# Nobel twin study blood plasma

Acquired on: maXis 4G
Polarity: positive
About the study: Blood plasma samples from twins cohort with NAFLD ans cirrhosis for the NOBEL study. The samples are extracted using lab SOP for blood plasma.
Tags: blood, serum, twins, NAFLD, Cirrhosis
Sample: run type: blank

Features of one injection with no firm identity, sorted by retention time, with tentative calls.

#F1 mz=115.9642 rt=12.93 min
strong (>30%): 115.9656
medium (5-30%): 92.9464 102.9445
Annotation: Likely inorganic or metal-containing ion. This scan alone may not settle the call. (p = 0.76)

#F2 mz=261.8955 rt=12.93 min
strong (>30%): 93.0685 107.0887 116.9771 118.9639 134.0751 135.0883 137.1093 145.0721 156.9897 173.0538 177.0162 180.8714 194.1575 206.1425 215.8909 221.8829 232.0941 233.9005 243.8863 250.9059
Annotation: Ion formula probably C4H2BrNNaO6+. This scan alone may not settle the call.

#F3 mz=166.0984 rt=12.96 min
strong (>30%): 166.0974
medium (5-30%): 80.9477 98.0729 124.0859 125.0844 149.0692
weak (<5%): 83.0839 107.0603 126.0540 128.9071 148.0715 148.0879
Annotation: C8H12N3O+; most likely C8H11N3O as [M+H]+. No structure assigned. This scan alone may not settle the call. (p = 0.76).
Possible structures for C8H11N3O [M+H]+ (probability): N-(2,5-dimethylpyrimidin-4-yl)acetamide, CC(=O)Nc1nc(C)ncc1C (in silico): 0.07; CC(=O)Nc1cnc(C)nc1C (in silico): 0.03; CC(=O)Nc1nc(C)cnc1C (in silico): 0.03; something else: 0.87
Assigned peaks: 107.0603 C6H7N2+ (loss of C2H5NO); 124.0859 C6H10N3+ (loss of C2H2O); 148.0879 C8H10N3+ (loss of H2O); 166.0974 precursor

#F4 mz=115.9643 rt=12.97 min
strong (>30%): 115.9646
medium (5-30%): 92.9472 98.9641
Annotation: Likely inorganic or metal-containing ion. This scan alone may not settle the call. (p = 0.76)

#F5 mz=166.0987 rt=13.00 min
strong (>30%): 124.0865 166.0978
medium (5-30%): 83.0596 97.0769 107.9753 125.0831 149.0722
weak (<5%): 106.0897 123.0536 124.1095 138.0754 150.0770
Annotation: Neutral losses: NH3 to 149.0722. Low-mass fragments fit 124.0865 C6H10N3+, 97.0769 C5H9N2+, 83.0596 C4H7N2+.

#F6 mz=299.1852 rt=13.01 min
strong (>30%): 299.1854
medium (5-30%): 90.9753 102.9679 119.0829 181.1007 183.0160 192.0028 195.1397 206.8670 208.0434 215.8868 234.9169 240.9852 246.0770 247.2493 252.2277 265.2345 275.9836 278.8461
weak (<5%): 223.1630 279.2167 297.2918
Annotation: Ion formula probably C16H27O5+.

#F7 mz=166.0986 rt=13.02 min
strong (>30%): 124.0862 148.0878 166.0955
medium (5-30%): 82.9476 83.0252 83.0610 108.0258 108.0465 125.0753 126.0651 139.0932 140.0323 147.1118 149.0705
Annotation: Neutral losses: H2O to 148.0878. Low-mass fragments fit 124.0862 C6H10N3+, 83.0610 C4H7N2+.

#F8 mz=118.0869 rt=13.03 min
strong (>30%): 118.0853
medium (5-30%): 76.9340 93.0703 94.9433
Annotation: Ion formula probably C5H12NO2+. This scan alone may not settle the call.

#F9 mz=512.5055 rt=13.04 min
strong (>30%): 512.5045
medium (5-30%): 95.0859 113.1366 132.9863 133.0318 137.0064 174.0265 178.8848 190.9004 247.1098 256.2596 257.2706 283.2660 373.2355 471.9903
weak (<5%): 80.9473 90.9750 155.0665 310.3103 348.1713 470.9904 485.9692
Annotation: Ion formula probably C32H66NO3+. This scan alone may not settle the call.

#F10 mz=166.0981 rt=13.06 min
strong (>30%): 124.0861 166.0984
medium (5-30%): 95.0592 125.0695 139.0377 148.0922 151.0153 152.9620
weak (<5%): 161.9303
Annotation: Ion formula probably C8H12N3O+.

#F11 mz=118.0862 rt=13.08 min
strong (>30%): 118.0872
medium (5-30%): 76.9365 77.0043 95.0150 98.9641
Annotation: Ion formula probably C5H12NO2+.

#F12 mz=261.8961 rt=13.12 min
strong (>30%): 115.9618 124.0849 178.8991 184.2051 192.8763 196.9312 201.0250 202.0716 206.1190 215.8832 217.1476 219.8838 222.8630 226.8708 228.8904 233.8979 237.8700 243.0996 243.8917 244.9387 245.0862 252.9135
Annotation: Likely inorganic or metal-containing ion. (p = 0.65)

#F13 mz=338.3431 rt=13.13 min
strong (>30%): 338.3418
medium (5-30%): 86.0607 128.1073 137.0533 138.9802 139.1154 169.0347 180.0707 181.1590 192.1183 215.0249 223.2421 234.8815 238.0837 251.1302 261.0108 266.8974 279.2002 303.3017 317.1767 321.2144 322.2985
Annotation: Ion formula C22H44NO+; adduct and structure open. This scan alone may not settle the call.

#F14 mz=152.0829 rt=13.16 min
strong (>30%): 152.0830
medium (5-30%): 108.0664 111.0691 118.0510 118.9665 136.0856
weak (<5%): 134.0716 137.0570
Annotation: Neutral losses: H2O to 134.0716.

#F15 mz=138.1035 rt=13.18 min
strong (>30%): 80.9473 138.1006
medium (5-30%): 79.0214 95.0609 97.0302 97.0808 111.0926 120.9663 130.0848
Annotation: Neutral losses: HCN to 111.0926. Low-mass fragments fit 95.0609 C5H7N2+.

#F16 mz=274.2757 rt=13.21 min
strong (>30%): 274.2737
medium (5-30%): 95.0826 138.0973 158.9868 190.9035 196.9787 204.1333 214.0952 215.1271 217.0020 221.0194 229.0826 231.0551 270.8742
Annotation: Ion formula probably C16H36NO2+. This scan alone may not settle the call.

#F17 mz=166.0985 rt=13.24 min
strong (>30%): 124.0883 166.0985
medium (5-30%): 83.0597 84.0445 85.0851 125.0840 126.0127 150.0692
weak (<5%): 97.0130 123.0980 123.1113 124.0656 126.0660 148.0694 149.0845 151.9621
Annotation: Ion formula C8H12N3O+; adduct and structure open. This scan alone may not settle the call.

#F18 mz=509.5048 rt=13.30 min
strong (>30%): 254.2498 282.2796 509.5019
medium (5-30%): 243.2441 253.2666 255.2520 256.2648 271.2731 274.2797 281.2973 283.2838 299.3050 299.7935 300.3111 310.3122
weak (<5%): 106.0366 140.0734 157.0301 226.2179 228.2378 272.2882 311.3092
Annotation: Ion formula probably C32H65N2O2+. This scan alone may not settle the call.

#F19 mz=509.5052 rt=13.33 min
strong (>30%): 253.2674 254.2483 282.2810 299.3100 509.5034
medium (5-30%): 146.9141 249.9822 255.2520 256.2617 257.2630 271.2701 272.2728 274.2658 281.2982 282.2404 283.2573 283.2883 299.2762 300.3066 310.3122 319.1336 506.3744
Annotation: Ion formula C32H65N2O2+; adduct and structure open. This scan alone may not settle the call.

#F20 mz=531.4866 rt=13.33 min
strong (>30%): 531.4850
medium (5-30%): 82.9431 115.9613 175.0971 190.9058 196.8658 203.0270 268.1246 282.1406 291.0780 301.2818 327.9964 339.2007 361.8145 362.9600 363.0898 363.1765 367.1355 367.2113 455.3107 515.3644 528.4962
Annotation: Ion formula C32H64N2NaO2+; adduct and structure open. This ion alone may not settle the call.

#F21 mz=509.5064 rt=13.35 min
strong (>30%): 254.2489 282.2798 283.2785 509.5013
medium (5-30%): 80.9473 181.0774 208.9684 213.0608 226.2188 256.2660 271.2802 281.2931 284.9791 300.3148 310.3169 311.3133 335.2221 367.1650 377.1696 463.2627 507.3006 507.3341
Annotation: Ion formula C32H65N2O2+; adduct and structure open. This scan alone may not settle the call.

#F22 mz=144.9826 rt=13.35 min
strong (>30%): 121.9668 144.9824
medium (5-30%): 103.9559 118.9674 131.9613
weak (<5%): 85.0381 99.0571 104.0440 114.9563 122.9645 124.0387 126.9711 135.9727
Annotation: Likely inorganic or metal-containing ion. This scan alone may not settle the call. (p = 0.78)
